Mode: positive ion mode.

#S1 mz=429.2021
mass=178.0860, height=1; mass=210.1124, height=1; mass=218.0811, height=2 <C12H12NO3+>; mass=220.0967, height=12 <C12H14NO3+>; mass=261.1232, height=3 <C14H17N2O3+>; mass=273.1237, height=1; mass=299.1391, height=1; mass=327.1696, height=1
mass=353.1490, height=2 <C20H21N2O4+>; mass=369.1802, height=2 <C21H25N2O4+>; mass=397.1755, height=39 <C22H25N2O5+>; mass=429.2017, height=100 <C23H29N2O6+ precursor>
Annotation?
[M+H]+ of C23H28N2O6; probably Carapanaubine, COC(=O)C1=COC(C)C2CN3CCC4(C(=O)Nc5cc(OC)c(OC)cc54)C3CC12 or a near isomer. RT = 4.3 min.
Structure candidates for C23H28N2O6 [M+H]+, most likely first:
  Carapanaubine, COC(=O)C1=COC(C)C2CN3CCC4(C(=O)Nc5cc(OC)c(OC)cc54)C3CC12: 0.35
  Isomajdine, COC(=O)C1=COC(C)C2CN3CCC4(C(=O)Nc5c4ccc(OC)c5OC)C3CC12: 0.25
  something else: 0.40

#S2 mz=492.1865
mass=164.0705, height=15 <C9H10NO2+>; mass=260.0916, height=59 <C14H14NO4+>; mass=312.1224, height=4; mass=330.1332, height=100 <C18H20NO5+>; mass=492.1864, height=5 <C24H30NO10+ precursor>
What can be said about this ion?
Tentatively Demethylisoalangiside, C=CC1C(OC2OC(CO)C(O)C(O)C2O)OC=C2C(=O)N3CCc4cc(O)c(O)cc4C3CC21 or a related isomer (C24H29NO10, [M+H]+). RT = 4.3 min.
Structure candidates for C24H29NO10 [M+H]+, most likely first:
  Demethylisoalangiside, C=CC1C(OC2OC(CO)C(O)C(O)C2O)OC=C2C(=O)N3CCc4cc(O)c(O)cc4C3CC21: 0.41
  something else: 0.59

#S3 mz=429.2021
mass=178.0860, height=2; mass=210.1128, height=2 <C11H16NO3+>; mass=218.0812, height=2 <C12H12NO3+>; mass=220.0966, height=12 <C12H14NO3+>; mass=261.1234, height=4 <C14H17N2O3+>; mass=273.1234, height=1; mass=299.1397, height=2 <C17H19N2O3+>; mass=327.1695, height=1
mass=353.1489, height=2 <C20H21N2O4+>; mass=369.1820, height=1; mass=397.1754, height=41 <C22H25N2O5+>; mass=429.2018, height=100 <C23H29N2O6+ precursor>
Which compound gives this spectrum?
[M+H]+ of C23H28N2O6; probably Carapanaubine, COC(=O)C1=COC(C)C2CN3CCC4(C(=O)Nc5cc(OC)c(OC)cc54)C3CC12 or a near isomer. Likely class: Indoles and derivatives. RT = 4.3 min.
Structure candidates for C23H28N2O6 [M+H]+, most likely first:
  Carapanaubine, COC(=O)C1=COC(C)C2CN3CCC4(C(=O)Nc5cc(OC)c(OC)cc54)C3CC12: 0.35
  Isomajdine, COC(=O)C1=COC(C)C2CN3CCC4(C(=O)Nc5c4ccc(OC)c5OC)C3CC12: 0.25
  something else: 0.40

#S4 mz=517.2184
mass=85.0290, height=6 <C4H5O2+>; mass=87.0448, height=4; mass=131.9549, height=3; mass=144.0806, height=19 <C10H10N+>; mass=151.0389, height=5 <C8H7O3+>; mass=158.0971, height=3; mass=170.0962, height=7 <C12H12N+>; mass=232.9367, height=3
mass=250.0867, height=5 <C16H12NO2+>; mass=251.0945, height=6; mass=268.0972, height=6 <C16H14NO3+>; mass=269.1044, height=7; mass=308.1277, height=8 <C19H18NO3+>; mass=319.1449, height=4; mass=320.1289, height=18 <C20H18NO3+>; mass=326.1369, height=14 <C16H22O7+•>
mass=337.1544, height=11 <C20H21N2O3+>; mass=338.1384, height=27 <C20H20NO4+>; mass=355.1653, height=11 <C20H23N2O4+>; mass=499.5171, height=4; mass=500.1907, height=100 <C26H30NO9+>; mass=517.2169, height=37 <C26H33N2O9+ precursor>
Best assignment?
[M+H]+ of C26H32N2O9; probably Strictosidinic acid, C=CC1C(OC2OC(CO)C(O)C(O)C2O)OC=C(C(=O)O)C1CC1NCCc2c1[nH]c1ccccc21 or a near isomer. Likely class: Prenol lipids. RT = 4.3 min.
Structure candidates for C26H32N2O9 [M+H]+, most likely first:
  Strictosidinic acid, C=CC1C(OC2OC(CO)C(O)C(O)C2O)OC=C(C(=O)O)C1CC1NCCc2c1[nH]c1ccccc21: 0.85
  something else: 0.15

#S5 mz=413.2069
mass=190.0854, height=1; mass=202.0863, height=1; mass=204.1018, height=61 <C12H14NO2+>; mass=210.1122, height=3 <C11H16NO3+>; mass=222.1123, height=18 <C12H16NO3+>; mass=233.1166, height=3 <C14H17O3+>; mass=249.1122, height=2; mass=251.1279, height=2
mass=259.1434, height=3 <C15H19N2O2+>; mass=298.1078, height=2; mass=330.1328, height=7 <C18H20NO5+>; mass=372.1986, height=1; mass=381.1812, height=2; mass=413.2069, height=100 <C23H29N2O5+ precursor>
Identity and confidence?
[M+H]+ of C23H28N2O5; best candidate, uncertain: Reserpiline, COC(=O)C1=COC(C)C2CN3CCc4c([nH]c5cc(OC)c(OC)cc45)C3CC12. RT = 4.5 min.
Structure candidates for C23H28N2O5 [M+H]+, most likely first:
  Reserpiline, COC(=O)C1=COC(C)C2CN3CCc4c([nH]c5cc(OC)c(OC)cc45)C3CC12: 0.58
  something else: 0.42

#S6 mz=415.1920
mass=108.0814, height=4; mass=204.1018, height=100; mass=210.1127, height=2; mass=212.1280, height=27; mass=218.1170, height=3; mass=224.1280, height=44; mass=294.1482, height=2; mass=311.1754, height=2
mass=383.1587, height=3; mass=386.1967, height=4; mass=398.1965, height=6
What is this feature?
Tentative composition C18H32NaO9+. This scan alone may not settle the call. RT = 4.3 min

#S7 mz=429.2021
mass=178.0862, height=1; mass=190.0862, height=2 <C11H12NO2+>; mass=210.1125, height=1; mass=218.0809, height=2 <C12H12NO3+>; mass=220.0966, height=12 <C12H14NO3+>; mass=261.1229, height=3 <C14H17N2O3+>; mass=273.1227, height=1; mass=299.1385, height=2 <C17H19N2O3+>
mass=353.1500, height=2 <C20H21N2O4+>; mass=369.1820, height=2; mass=397.1754, height=40 <C22H25N2O5+>; mass=429.2017, height=100 <C23H29N2O6+ precursor>
Identity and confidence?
[M+H]+ of C23H28N2O6; probably Carapanaubine, COC(=O)C1=COC(C)C2CN3CCC4(C(=O)Nc5cc(OC)c(OC)cc54)C3CC12 or a near isomer. RT = 4.4 min.
Structure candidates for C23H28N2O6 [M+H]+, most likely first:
  Carapanaubine, COC(=O)C1=COC(C)C2CN3CCC4(C(=O)Nc5cc(OC)c(OC)cc54)C3CC12: 0.35
  Isomajdine, COC(=O)C1=COC(C)C2CN3CCC4(C(=O)Nc5c4ccc(OC)c5OC)C3CC12: 0.25
  something else: 0.40

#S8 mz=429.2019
mass=178.0869, height=1; mass=190.0857, height=3 <C11H12NO2+>; mass=210.1131, height=1 <C11H16NO3+>; mass=218.0808, height=2 <C12H12NO3+>; mass=220.0966, height=11 <C12H14NO3+>; mass=261.1234, height=3 <C14H17N2O3+>; mass=273.1218, height=1; mass=299.1381, height=2 <C17H19N2O3+>
mass=327.1696, height=1; mass=353.1489, height=2 <C20H21N2O4+>; mass=369.1805, height=2 <C21H25N2O4+>; mass=397.1753, height=36 <C22H25N2O5+>; mass=411.1901, height=1; mass=429.2015, height=100 <C23H29N2O6+ precursor>
What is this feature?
[M+H]+ of C23H28N2O6; probably Carapanaubine, COC(=O)C1=COC(C)C2CN3CCC4(C(=O)Nc5cc(OC)c(OC)cc54)C3CC12 or a near isomer. Likely class: Indoles and derivatives. RT = 4.4 min.
Structure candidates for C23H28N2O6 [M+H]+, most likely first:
  Carapanaubine, COC(=O)C1=COC(C)C2CN3CCC4(C(=O)Nc5cc(OC)c(OC)cc54)C3CC12: 0.35
  Isomajdine, COC(=O)C1=COC(C)C2CN3CCC4(C(=O)Nc5c4ccc(OC)c5OC)C3CC12: 0.25
  something else: 0.40

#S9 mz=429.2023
mass=178.0856, height=1; mass=210.1122, height=1; mass=218.0808, height=2 <C12H12NO3+>; mass=220.0968, height=12 <C12H14NO3+>; mass=261.1230, height=4 <C14H17N2O3+>; mass=273.1227, height=1; mass=299.1381, height=1; mass=353.1504, height=2 <C20H21N2O4+>
mass=369.1808, height=2 <C21H25N2O4+>; mass=397.1755, height=39 <C22H25N2O5+>; mass=429.2017, height=100 <C23H29N2O6+ precursor>
Which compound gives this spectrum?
[M+H]+ of C23H28N2O6; probably Carapanaubine, COC(=O)C1=COC(C)C2CN3CCC4(C(=O)Nc5cc(OC)c(OC)cc54)C3CC12 or a near isomer. RT = 4.3 min.
Structure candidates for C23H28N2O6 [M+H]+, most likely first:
  Carapanaubine, COC(=O)C1=COC(C)C2CN3CCC4(C(=O)Nc5cc(OC)c(OC)cc54)C3CC12: 0.35
  Isomajdine, COC(=O)C1=COC(C)C2CN3CCC4(C(=O)Nc5c4ccc(OC)c5OC)C3CC12: 0.25
  something else: 0.40

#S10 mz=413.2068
mass=71.0497, height=1; mass=73.0290, height=2; mass=85.0290, height=2; mass=117.0549, height=2; mass=163.0600, height=2; mass=190.0861, height=2; mass=201.0911, height=3 <C13H13O2+>; mass=204.1019, height=62 <C12H14NO2+>
mass=210.1123, height=3 <C11H16NO3+>; mass=219.1015, height=3 <C13H15O3+>; mass=222.1123, height=18 <C12H16NO3+>; mass=233.1173, height=7 <C14H17O3+>; mass=249.1122, height=6 <C14H17O4+>; mass=251.1275, height=4 <C14H19O4+>; mass=259.1440, height=2; mass=298.1063, height=2
mass=330.1334, height=6 <C18H20NO5+>; mass=381.1807, height=2; mass=413.2070, height=100 <C23H29N2O5+ precursor>
Which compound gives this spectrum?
[M+H]+ of C23H28N2O5; best candidate, uncertain: Reserpiline, COC(=O)C1=COC(C)C2CN3CCc4c([nH]c5cc(OC)c(OC)cc45)C3CC12. RT = 4.5 min.
Structure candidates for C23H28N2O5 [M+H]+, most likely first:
  Reserpiline, COC(=O)C1=COC(C)C2CN3CCc4c([nH]c5cc(OC)c(OC)cc45)C3CC12: 0.56
  something else: 0.44

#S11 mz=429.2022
mass=178.0856, height=1; mass=210.1124, height=1; mass=218.0809, height=2 <C12H12NO3+>; mass=220.0966, height=11 <C12H14NO3+>; mass=261.1232, height=3 <C14H17N2O3+>; mass=273.1240, height=1; mass=299.1378, height=1; mass=327.1712, height=1
mass=353.1492, height=2 <C20H21N2O4+>; mass=369.1806, height=2 <C21H25N2O4+>; mass=397.1753, height=34 <C22H25N2O5+>; mass=429.2017, height=100 <C23H29N2O6+ precursor>
Which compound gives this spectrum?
[M+H]+ of C23H28N2O6; probably Carapanaubine, COC(=O)C1=COC(C)C2CN3CCC4(C(=O)Nc5cc(OC)c(OC)cc54)C3CC12 or a near isomer. RT = 4.3 min.
Structure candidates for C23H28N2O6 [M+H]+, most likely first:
  Carapanaubine, COC(=O)C1=COC(C)C2CN3CCC4(C(=O)Nc5cc(OC)c(OC)cc54)C3CC12: 0.35
  Isomajdine, COC(=O)C1=COC(C)C2CN3CCC4(C(=O)Nc5c4ccc(OC)c5OC)C3CC12: 0.25
  something else: 0.40

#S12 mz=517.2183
mass=85.0289, height=4 <C4H5O2+>; mass=144.0807, height=20 <C10H10N+>; mass=151.0390, height=5 <C8H7O3+>; mass=156.0807, height=3; mass=170.0963, height=5 <C12H12N+>; mass=250.0861, height=3; mass=251.0937, height=7; mass=267.1125, height=3
mass=268.0965, height=10 <C16H14NO3+>; mass=269.1042, height=9; mass=276.1382, height=4; mass=282.1483, height=4; mass=285.1234, height=3; mass=302.1171, height=5; mass=308.1277, height=13 <C19H18NO3+>; mass=320.1278, height=21 <C20H18NO3+>
mass=326.1383, height=17 <C19H20NO4+>; mass=337.1548, height=5 <C20H21N2O3+>; mass=338.1383, height=31 <C20H20NO4+>; mass=355.1647, height=8 <C20H23N2O4+>; mass=500.1910, height=100 <C26H30NO9+>; mass=517.2173, height=25 <C26H33N2O9+ precursor>
Identity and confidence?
[M+H]+ of C26H32N2O9; probably Strictosidinic acid, C=CC1C(OC2OC(CO)C(O)C(O)C2O)OC=C(C(=O)O)C1CC1NCCc2c1[nH]c1ccccc21 or a near isomer. RT = 4.3 min.
Structure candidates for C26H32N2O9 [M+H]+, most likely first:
  Strictosidinic acid, C=CC1C(OC2OC(CO)C(O)C(O)C2O)OC=C(C(=O)O)C1CC1NCCc2c1[nH]c1ccccc21: 0.86
  something else: 0.14

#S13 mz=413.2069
mass=190.0862, height=2; mass=204.1018, height=72 <C12H14NO2+>; mass=210.1126, height=4 <C11H16NO3+>; mass=222.1123, height=21 <C12H16NO3+>; mass=259.1435, height=2; mass=298.1076, height=2; mass=330.1328, height=6 <C18H20NO5+>; mass=381.1825, height=2
mass=413.2070, height=100 <C23H29N2O5+ precursor>
What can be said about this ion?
[M+H]+ of C23H28N2O5; best candidate, uncertain: Reserpiline, COC(=O)C1=COC(C)C2CN3CCc4c([nH]c5cc(OC)c(OC)cc45)C3CC12. RT = 4.5 min.
Structure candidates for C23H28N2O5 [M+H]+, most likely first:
  Reserpiline, COC(=O)C1=COC(C)C2CN3CCc4c([nH]c5cc(OC)c(OC)cc45)C3CC12: 0.59
  something else: 0.41

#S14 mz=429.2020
mass=178.0859, height=1; mass=210.1124, height=1; mass=218.0812, height=2 <C12H12NO3+>; mass=220.0966, height=11 <C12H14NO3+>; mass=261.1230, height=3 <C14H17N2O3+>; mass=273.1230, height=1; mass=299.1387, height=2 <C17H19N2O3+>; mass=353.1490, height=2 <C20H21N2O4+>
mass=369.1814, height=2 <C21H25N2O4+>; mass=397.1754, height=39 <C22H25N2O5+>; mass=429.2018, height=100 <C23H29N2O6+ precursor>
Which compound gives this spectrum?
[M+H]+ of C23H28N2O6; probably Carapanaubine, COC(=O)C1=COC(C)C2CN3CCC4(C(=O)Nc5cc(OC)c(OC)cc54)C3CC12 or a near isomer. RT = 4.3 min.
Structure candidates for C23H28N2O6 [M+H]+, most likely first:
  Carapanaubine, COC(=O)C1=COC(C)C2CN3CCC4(C(=O)Nc5cc(OC)c(OC)cc54)C3CC12: 0.35
  Isomajdine, COC(=O)C1=COC(C)C2CN3CCC4(C(=O)Nc5c4ccc(OC)c5OC)C3CC12: 0.25
  something else: 0.40

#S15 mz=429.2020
mass=178.0862, height=2; mass=210.1126, height=1; mass=218.0810, height=2 <C12H12NO3+>; mass=220.0967, height=13 <C12H14NO3+>; mass=261.1231, height=4 <C14H17N2O3+>; mass=273.1233, height=1; mass=299.1387, height=2; mass=353.1492, height=2 <C20H21N2O4+>
mass=369.1805, height=2 <C21H25N2O4+>; mass=397.1754, height=44 <C22H25N2O5+>; mass=429.2013, height=100 <C23H29N2O6+ precursor>
What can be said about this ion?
[M+H]+ of C23H28N2O6; probably Carapanaubine, COC(=O)C1=COC(C)C2CN3CCC4(C(=O)Nc5cc(OC)c(OC)cc54)C3CC12 or a near isomer. RT = 4.5 min.
Structure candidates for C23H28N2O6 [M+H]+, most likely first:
  Carapanaubine, COC(=O)C1=COC(C)C2CN3CCC4(C(=O)Nc5cc(OC)c(OC)cc54)C3CC12: 0.35
  Isomajdine, COC(=O)C1=COC(C)C2CN3CCC4(C(=O)Nc5c4ccc(OC)c5OC)C3CC12: 0.25
  something else: 0.40

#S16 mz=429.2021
mass=178.0862, height=1; mass=190.0865, height=1; mass=210.1127, height=1; mass=218.0809, height=2; mass=220.0966, height=12 <C12H14NO3+>; mass=261.1228, height=3 <C14H17N2O3+>; mass=273.1237, height=1; mass=299.1382, height=1
mass=353.1497, height=2 <C20H21N2O4+>; mass=369.1839, height=1; mass=397.1754, height=42 <C22H25N2O5+>; mass=429.2018, height=100 <C23H29N2O6+ precursor>
Identity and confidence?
[M+H]+ of C23H28N2O6; probably Carapanaubine, COC(=O)C1=COC(C)C2CN3CCC4(C(=O)Nc5cc(OC)c(OC)cc54)C3CC12 or a near isomer. RT = 4.4 min.
Structure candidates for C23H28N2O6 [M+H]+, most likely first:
  Carapanaubine, COC(=O)C1=COC(C)C2CN3CCC4(C(=O)Nc5cc(OC)c(OC)cc54)C3CC12: 0.35
  Isomajdine, COC(=O)C1=COC(C)C2CN3CCC4(C(=O)Nc5c4ccc(OC)c5OC)C3CC12: 0.25
  something else: 0.40

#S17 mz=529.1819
mass=174.0552, height=4; mass=201.0664, height=5 <C11H9N2O2+>; mass=249.1124, height=13 <C14H17O4+>; mass=279.0743, height=3; mass=297.0867, height=42 <C16H13N2O4+>; mass=306.1100, height=3; mass=321.1227, height=5 <C19H17N2O3+>; mass=349.1180, height=51 <C20H17N2O4+>
mass=367.1281, height=100 <C20H19N2O5+>; mass=529.1777, height=27 <C26H29N2O10+ precursor>
What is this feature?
Tentative composition C26H29N2O10+. This scan alone may not settle the call. RT = 4.2 min

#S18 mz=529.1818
mass=174.0548, height=4 <C10H8NO2+>; mass=201.0657, height=7 <C11H9N2O2+>; mass=297.0868, height=44 <C16H13N2O4+>; mass=321.1234, height=6 <C19H17N2O3+>; mass=349.1180, height=54 <C20H17N2O4+>; mass=367.1284, height=100 <C20H19N2O5+>; mass=529.1794, height=25 <C26H29N2O10+ precursor>
Identity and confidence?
Tentative composition C26H29N2O10+. This scan alone may not settle the call. RT = 4.2 min

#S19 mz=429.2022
mass=178.0862, height=1; mass=190.0861, height=1; mass=210.1123, height=1; mass=218.0806, height=2 <C12H12NO3+>; mass=220.0965, height=11 <C12H14NO3+>; mass=261.1228, height=3 <C14H17N2O3+>; mass=273.1230, height=1; mass=299.1381, height=1
mass=327.1692, height=1; mass=353.1490, height=2 <C20H21N2O4+>; mass=369.1806, height=2 <C21H25N2O4+>; mass=397.1754, height=36 <C22H25N2O5+>; mass=411.1923, height=1; mass=429.2016, height=100 <C23H29N2O6+ precursor>
What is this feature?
[M+H]+ of C23H28N2O6; probably Carapanaubine, COC(=O)C1=COC(C)C2CN3CCC4(C(=O)Nc5cc(OC)c(OC)cc54)C3CC12 or a near isomer. RT = 4.2 min.
Structure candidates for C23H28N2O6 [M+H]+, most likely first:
  Carapanaubine, COC(=O)C1=COC(C)C2CN3CCC4(C(=O)Nc5cc(OC)c(OC)cc54)C3CC12: 0.35
  Isomajdine, COC(=O)C1=COC(C)C2CN3CCC4(C(=O)Nc5c4ccc(OC)c5OC)C3CC12: 0.25
  something else: 0.40

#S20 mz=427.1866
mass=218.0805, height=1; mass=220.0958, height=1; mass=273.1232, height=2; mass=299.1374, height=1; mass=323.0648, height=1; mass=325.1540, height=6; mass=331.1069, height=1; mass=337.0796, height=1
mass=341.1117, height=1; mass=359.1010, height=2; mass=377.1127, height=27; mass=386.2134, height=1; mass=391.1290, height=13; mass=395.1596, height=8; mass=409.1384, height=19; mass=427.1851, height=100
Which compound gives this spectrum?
Tentative composition C23H27N2O6+. This scan alone may not settle the call. RT = 4.2 min

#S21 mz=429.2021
mass=178.0867, height=1; mass=210.1119, height=1 <C11H16NO3+>; mass=218.0808, height=1 <C12H12NO3+>; mass=220.0967, height=11 <C12H14NO3+>; mass=233.1160, height=1; mass=261.1229, height=3 <C14H17N2O3+>; mass=273.1237, height=1; mass=299.1394, height=2 <C17H19N2O3+>
mass=327.1707, height=1; mass=353.1494, height=2 <C20H21N2O4+>; mass=369.1807, height=2 <C21H25N2O4+>; mass=397.1754, height=35 <C22H25N2O5+>; mass=429.2018, height=100 <C23H29N2O6+ precursor>
Annotation?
[M+H]+ of C23H28N2O6; probably Carapanaubine, COC(=O)C1=COC(C)C2CN3CCC4(C(=O)Nc5cc(OC)c(OC)cc54)C3CC12 or a near isomer. Likely class: Indoles and derivatives. RT = 4.2 min.
Structure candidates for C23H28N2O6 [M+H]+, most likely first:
  Carapanaubine, COC(=O)C1=COC(C)C2CN3CCC4(C(=O)Nc5cc(OC)c(OC)cc54)C3CC12: 0.35
  Isomajdine, COC(=O)C1=COC(C)C2CN3CCC4(C(=O)Nc5c4ccc(OC)c5OC)C3CC12: 0.25
  something else: 0.40

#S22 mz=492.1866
mass=149.0596, height=2; mass=164.0705, height=16 <C9H10NO2+>; mass=260.0916, height=59 <C14H14NO4+>; mass=312.1227, height=4; mass=330.1332, height=100 <C18H20NO5+>; mass=492.1849, height=5 <C24H30NO10+ precursor>
Annotation?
Tentatively Demethylisoalangiside, C=CC1C(OC2OC(CO)C(O)C(O)C2O)OC=C2C(=O)N3CCc4cc(O)c(O)cc4C3CC21 or a related isomer (C24H29NO10, [M+H]+). RT = 4.2 min.
Structure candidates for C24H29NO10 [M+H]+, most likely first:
  Demethylisoalangiside, C=CC1C(OC2OC(CO)C(O)C(O)C2O)OC=C2C(=O)N3CCc4cc(O)c(O)cc4C3CC21: 0.41
  something else: 0.59

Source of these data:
Organism: Ochrosia elliptica
Acquired on: Orbitrap Fusion
Run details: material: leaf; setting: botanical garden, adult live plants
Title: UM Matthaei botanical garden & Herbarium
Tags: Plant peptides
Repository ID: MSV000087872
